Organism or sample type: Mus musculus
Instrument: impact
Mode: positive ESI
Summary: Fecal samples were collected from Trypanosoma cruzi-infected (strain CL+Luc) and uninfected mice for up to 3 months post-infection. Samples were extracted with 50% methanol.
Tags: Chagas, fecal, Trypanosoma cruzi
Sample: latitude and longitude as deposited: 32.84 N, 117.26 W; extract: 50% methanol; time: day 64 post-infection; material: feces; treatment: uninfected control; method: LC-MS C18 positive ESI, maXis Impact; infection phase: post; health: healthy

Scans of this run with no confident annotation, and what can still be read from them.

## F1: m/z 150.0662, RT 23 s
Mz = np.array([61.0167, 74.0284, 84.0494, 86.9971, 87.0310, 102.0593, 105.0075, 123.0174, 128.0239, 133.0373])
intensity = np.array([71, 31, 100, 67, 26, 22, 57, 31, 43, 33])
Mass differences fit C2H7N to 105.0075.

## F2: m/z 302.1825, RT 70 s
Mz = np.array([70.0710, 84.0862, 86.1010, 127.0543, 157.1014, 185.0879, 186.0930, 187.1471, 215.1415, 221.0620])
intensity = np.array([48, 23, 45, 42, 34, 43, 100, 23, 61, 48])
No confident match or formula.

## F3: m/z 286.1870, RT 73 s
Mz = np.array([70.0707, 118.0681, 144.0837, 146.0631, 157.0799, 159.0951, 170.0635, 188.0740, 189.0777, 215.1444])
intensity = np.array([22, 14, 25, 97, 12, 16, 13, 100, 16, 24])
Candidate ion formulas, none certain: C15H28NO2S+, score 0.25.

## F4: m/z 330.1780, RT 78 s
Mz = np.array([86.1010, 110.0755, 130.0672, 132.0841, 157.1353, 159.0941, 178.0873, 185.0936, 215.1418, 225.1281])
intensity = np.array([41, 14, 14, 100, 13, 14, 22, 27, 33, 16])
No confident match or formula.

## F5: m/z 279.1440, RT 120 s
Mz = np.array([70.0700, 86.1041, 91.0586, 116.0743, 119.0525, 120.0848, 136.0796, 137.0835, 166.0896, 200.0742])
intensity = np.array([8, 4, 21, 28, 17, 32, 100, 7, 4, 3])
Tentative composition C12H23O7+. This spectrum alone may not be enough to confirm it. Much of the strong signal is not assigned to this ion.

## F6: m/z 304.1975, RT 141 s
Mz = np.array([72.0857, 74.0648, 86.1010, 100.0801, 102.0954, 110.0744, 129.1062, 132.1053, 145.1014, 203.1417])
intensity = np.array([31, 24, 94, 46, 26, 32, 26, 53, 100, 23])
Unknown.

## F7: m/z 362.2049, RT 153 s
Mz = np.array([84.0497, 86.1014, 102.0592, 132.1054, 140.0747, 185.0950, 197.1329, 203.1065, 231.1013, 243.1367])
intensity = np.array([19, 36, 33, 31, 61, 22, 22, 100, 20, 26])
Unassigned.

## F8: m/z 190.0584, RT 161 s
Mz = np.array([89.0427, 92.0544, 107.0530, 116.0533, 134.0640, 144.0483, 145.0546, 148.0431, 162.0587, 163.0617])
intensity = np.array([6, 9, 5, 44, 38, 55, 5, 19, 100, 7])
Likely aluminium adduct ion: AlC10H11O2+. Confidence 0.58.
